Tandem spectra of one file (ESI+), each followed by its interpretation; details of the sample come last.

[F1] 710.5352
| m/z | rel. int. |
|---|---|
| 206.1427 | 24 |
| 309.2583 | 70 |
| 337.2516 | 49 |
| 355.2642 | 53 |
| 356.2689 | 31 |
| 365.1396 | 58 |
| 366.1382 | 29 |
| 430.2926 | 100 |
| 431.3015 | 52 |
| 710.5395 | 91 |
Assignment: No annotation. It comes off at 8.9 min.

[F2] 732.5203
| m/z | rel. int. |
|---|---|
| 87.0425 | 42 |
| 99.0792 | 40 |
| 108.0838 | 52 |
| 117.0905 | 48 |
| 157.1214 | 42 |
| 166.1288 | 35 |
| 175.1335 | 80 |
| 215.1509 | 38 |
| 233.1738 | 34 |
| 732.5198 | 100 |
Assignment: Low-mass fragments fit 157.1214 C9H17O2+, 117.0905 C6H13O2+. It comes off at 8.9 min.

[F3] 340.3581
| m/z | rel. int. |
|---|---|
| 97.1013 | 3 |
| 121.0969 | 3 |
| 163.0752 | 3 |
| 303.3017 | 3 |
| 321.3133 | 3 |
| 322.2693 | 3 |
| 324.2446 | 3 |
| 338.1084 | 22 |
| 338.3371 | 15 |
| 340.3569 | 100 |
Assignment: Low-mass fragments fit 121.0969 C4H13N2O2+, 97.1013 C7H13+. It comes off at 8.9 min.

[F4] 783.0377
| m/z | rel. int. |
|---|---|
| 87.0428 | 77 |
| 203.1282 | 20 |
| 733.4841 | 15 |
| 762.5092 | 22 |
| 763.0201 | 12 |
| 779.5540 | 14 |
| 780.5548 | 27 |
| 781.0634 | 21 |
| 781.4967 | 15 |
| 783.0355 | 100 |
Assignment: No annotation. It comes off at 8.9 min.

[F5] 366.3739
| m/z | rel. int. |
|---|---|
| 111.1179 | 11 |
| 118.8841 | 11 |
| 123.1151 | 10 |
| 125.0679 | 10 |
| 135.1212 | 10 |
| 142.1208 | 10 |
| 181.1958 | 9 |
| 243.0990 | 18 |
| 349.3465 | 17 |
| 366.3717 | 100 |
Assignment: Composition C24H48NO+; not identified further. A better scan would help confirm this. It comes off at 8.9 min.

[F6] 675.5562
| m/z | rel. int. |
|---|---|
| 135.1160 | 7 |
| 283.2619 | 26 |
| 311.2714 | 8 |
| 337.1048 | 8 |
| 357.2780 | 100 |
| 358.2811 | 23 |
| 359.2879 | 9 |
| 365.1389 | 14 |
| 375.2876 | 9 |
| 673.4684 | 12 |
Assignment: Fragments: 375.2876 C24H39O3+, 357.2780 C24H37O2+, 283.2619 C18H35O2+. C42H75O6+; most likely C42H74O6 as [M+H]+. No structure assigned. Likely class: Steroids and steroid derivatives. (p = 0.84). It comes off at 8.9 min.
Candidates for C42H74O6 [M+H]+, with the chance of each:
CCCCCCC(O)CCCCCCCCCCC(=O)OC1CCC2(C)C(CCC3C2CC(O)C2(C)C(C(C)CCC(=O)O)CCC32)C1 (in silico): 8%
CCCCCCC(O)CCCCCCCCCCC(=O)OC1CCC2(C)C(C1)CC(O)C1C2CCC2(C)C(C(C)CCC(=O)O)CCC12 (in silico): 6%
something else: 86%

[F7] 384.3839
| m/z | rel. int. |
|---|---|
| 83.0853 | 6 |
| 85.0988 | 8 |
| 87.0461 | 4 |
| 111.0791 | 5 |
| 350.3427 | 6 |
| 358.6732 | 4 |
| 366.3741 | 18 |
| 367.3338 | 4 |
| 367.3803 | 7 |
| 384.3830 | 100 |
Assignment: Main product ions: 111.0791 C7H11O+, 83.0853 C6H11+. Tentative composition C24H50NO2+. It comes off at 8.9 min.

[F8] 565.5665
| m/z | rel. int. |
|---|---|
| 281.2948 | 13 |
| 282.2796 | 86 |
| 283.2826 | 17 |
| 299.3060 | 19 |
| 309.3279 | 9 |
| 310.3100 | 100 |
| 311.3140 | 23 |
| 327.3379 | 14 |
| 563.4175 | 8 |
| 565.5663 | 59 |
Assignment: Composition C36H73N2O2+; not identified further. A better scan would help confirm this. It comes off at 9.0 min.

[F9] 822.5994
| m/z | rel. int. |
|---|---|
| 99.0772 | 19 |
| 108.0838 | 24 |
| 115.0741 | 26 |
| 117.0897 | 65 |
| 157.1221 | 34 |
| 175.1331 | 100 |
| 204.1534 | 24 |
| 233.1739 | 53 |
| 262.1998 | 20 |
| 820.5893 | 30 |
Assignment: Low-mass fragments fit 157.1221 C9H17O2+. It comes off at 9.0 min.

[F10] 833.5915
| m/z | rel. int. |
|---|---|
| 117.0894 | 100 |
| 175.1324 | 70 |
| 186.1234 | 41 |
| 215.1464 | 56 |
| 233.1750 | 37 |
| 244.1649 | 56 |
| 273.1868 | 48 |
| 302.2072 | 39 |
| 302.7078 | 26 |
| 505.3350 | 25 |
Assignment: Unknown. It comes off at 9.0 min.

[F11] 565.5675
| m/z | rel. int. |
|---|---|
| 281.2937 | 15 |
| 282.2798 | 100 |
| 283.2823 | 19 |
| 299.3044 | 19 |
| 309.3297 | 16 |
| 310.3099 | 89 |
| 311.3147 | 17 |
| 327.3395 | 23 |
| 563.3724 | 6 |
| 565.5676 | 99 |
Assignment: Composition C36H73N2O2+; not identified further. A better scan would help confirm this. It comes off at 9.0 min.

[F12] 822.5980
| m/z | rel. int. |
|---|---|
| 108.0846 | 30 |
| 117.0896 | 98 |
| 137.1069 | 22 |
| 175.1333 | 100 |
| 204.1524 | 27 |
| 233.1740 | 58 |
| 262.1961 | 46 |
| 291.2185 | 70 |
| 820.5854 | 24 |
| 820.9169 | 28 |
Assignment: Low-mass fragments fit 137.1069 C8H13N2+. It comes off at 9.0 min.

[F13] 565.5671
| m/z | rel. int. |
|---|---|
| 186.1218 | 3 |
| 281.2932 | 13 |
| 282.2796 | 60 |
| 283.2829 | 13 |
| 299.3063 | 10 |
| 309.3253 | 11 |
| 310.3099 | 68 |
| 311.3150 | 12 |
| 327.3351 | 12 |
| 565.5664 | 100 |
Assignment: Likely N-[2-(hexadecanoylamino)ethyl]octadecanamide, CCCCCCCCCCCCCCCCCC(=O)NCCNC(=O)CCCCCCCCCCCCCCC or a close isomer (C36H72N2O2, [M+H]+). Likely class: Fatty Acyls. A better scan would help confirm this. (p = 0.71). It comes off at 9.0 min.
Candidates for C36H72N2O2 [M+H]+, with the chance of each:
N-[2-(hexadecanoylamino)ethyl]octadecanamide, CCCCCCCCCCCCCCCCCC(=O)NCCNC(=O)CCCCCCCCCCCCCCC: 71%
something else: 29%

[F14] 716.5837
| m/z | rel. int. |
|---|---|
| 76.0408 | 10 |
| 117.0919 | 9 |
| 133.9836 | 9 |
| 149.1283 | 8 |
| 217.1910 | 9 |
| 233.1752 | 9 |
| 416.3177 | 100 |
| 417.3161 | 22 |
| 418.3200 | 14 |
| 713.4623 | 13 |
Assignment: Tentative composition C44H78NO6+. A better scan would help confirm this. It comes off at 9.0 min.

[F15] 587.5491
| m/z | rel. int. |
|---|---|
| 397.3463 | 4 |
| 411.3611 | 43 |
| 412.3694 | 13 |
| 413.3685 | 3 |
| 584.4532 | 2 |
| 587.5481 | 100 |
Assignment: Tentative composition C36H72N2NaO2+. This ion alone may not settle the call. It comes off at 9.0 min.

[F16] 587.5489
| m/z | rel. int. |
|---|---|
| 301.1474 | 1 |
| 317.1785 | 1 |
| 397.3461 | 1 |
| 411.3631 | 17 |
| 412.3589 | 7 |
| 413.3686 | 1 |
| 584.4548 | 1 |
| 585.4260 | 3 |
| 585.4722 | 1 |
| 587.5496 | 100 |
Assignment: Tentative composition C36H72N2NaO2+. This ion alone may not settle the call. It comes off at 9.0 min.

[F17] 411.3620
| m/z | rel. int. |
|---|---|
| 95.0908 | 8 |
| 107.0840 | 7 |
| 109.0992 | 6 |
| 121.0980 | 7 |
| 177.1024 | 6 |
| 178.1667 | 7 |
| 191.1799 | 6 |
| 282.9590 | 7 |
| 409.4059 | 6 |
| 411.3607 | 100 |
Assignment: Tentative composition C29H47O+. A better scan would help confirm this. It comes off at 9.0 min.

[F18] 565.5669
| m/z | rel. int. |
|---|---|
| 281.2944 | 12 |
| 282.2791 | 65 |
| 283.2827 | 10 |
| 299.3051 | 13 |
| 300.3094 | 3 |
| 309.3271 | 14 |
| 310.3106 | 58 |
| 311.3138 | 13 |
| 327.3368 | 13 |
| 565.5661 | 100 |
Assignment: Composition C36H73N2O2+; not identified further. It comes off at 9.0 min.

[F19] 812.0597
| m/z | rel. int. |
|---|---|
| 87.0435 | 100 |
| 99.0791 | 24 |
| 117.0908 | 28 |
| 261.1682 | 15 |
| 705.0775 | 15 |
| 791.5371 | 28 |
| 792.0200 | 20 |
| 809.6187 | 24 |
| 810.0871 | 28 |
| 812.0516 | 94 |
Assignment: Low-mass fragments fit 117.0908 C6H13O2+, 87.0435 C4H7O2+. It comes off at 9.0 min.

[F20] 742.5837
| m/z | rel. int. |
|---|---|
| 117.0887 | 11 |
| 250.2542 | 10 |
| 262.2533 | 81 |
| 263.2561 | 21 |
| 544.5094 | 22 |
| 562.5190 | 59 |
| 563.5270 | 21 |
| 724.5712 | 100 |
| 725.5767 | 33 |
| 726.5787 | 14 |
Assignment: C42H80NO9+; most likely C42H79NO9 as [M+H]+. No structure assigned. It comes off at 9.0 min.

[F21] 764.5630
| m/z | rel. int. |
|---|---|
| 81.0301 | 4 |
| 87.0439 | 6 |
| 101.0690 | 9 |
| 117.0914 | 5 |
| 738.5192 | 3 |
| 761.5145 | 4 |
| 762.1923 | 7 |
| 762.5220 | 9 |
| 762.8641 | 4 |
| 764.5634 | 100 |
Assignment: Tentative composition C42H79NNaO9+. This ion alone may not settle the call. It comes off at 9.0 min.

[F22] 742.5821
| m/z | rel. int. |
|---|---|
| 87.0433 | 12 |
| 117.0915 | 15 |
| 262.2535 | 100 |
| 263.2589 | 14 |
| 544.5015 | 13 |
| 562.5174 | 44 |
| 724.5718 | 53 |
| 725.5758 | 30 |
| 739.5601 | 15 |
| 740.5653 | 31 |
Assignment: Composition C42H80NO9+; not identified further. It comes off at 9.1 min.

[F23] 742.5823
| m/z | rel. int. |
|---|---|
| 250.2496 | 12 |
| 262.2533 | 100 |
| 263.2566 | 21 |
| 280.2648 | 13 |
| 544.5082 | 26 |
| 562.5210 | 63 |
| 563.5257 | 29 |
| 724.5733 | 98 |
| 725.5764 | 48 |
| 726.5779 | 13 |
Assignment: Composition C42H80NO9+; not identified further. A better scan would help confirm this. It comes off at 9.1 min.

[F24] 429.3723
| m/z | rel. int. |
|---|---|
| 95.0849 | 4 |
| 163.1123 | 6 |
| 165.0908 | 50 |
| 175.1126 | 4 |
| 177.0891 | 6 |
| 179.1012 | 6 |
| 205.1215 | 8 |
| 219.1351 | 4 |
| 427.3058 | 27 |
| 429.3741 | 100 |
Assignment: Low-mass fragments fit 165.0908 C10H13O2+, 95.0849 C7H11+. It comes off at 9.1 min.

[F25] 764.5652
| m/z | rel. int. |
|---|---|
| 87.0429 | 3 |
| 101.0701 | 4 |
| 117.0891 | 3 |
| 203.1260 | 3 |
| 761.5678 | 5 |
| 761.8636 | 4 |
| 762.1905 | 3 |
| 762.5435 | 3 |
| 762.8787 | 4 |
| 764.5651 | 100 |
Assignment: Composition C42H79NNaO9+; not identified further. This ion alone may not settle the call. It comes off at 9.1 min.

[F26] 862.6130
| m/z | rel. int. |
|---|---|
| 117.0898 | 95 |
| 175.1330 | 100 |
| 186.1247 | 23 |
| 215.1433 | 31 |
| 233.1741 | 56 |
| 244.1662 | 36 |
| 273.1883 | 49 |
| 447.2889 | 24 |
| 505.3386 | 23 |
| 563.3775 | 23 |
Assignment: No confident match or formula. It comes off at 9.1 min.

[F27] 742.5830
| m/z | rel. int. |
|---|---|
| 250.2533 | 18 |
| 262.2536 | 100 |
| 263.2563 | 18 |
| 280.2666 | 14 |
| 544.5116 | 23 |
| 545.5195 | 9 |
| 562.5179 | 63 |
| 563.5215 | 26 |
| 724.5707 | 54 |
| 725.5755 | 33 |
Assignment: Composition C42H80NO9+; not identified further. A better scan would help confirm this. It comes off at 9.1 min.

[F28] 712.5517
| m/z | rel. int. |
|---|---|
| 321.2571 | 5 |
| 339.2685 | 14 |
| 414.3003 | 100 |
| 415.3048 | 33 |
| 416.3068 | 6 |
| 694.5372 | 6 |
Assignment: Peaks explained: 694.5372 C44H72NO5+, 321.2571 C24H33+. Composition C44H74NO6+; not identified further. It comes off at 9.1 min.

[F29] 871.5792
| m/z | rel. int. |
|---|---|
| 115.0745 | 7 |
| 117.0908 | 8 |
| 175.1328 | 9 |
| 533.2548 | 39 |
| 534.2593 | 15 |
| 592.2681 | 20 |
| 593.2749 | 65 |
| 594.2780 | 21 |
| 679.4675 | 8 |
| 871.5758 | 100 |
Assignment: Low-mass fragments fit 117.0908 C6H13O2+, 115.0745 C6H11O2+. It comes off at 9.1 min.

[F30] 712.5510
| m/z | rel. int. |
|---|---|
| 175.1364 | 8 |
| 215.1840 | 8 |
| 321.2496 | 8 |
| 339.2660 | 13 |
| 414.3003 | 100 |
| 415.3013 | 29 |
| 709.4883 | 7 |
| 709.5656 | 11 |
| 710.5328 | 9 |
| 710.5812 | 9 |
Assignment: Tentative composition C44H74NO6+. It comes off at 9.2 min.

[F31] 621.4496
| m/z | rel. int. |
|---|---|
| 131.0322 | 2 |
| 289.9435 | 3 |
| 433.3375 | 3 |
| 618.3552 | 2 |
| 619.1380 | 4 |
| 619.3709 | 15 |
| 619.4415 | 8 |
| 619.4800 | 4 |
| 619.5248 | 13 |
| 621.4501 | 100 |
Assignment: Unknown. It comes off at 9.2 min.

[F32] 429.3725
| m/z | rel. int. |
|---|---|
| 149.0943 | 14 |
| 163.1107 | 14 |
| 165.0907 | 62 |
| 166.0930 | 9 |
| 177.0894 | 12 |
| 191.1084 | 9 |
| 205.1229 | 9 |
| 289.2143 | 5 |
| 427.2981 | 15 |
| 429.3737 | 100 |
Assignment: Ranked ion formulas (unconfirmed): C29H49O2+ (score 0.42, explains 32%). Low-mass fragments fit 165.0907 C10H13O2+, 163.1107 C11H15O+. It comes off at 9.2 min.

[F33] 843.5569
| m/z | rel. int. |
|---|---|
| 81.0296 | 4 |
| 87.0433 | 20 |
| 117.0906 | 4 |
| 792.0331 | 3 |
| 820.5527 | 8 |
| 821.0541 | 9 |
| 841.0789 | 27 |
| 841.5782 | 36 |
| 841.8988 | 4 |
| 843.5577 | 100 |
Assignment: Low-mass fragments fit 117.0906 C6H13O2+, 87.0433 C4H7O2+. It comes off at 9.2 min.

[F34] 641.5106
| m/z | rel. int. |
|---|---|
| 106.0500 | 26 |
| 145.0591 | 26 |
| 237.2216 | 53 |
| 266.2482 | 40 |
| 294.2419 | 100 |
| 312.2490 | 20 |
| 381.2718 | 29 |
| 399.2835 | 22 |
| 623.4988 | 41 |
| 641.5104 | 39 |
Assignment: C36H69N2O7+; most likely C36H68N2O7 as [M+H]+. No structure assigned. A better scan would help confirm this. (p = 0.82). It comes off at 9.2 min.
Candidates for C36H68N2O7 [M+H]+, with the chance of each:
CC(C)CCCCCCCCCCCC(=O)OC(CCCCCCCCCCC(C)C)CC(=O)NCC(=O)NC(CO)C(=O)O: 14%
NAGlySer 15:0/16:0, CCCCCCCCCCCCCCC(=O)OC(CCCCCCCC)CCCCCCC(=O)NCC(=O)NC(CO)C(=O)O: 12%
Topostin D (D640), CCCCCCCCCCCCCC(CC(=O)NCC(=O)NC(CO)C(=O)O)OC(=O)CCCCCCCCCCCC(C)C: 12%
CCCCCCCCCCCCCC(=O)OC(CCCCCCCC)CCCCCCCC(=O)NCC(=O)NC(CO)C(=O)O: 5%
something else: 57%

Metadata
Source: Homo sapiens
Acquired on: maXis
Preparation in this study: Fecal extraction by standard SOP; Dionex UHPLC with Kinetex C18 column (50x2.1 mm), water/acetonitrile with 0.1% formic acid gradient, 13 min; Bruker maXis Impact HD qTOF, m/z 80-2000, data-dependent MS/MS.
Material: feces
Title: Danone fermentation study
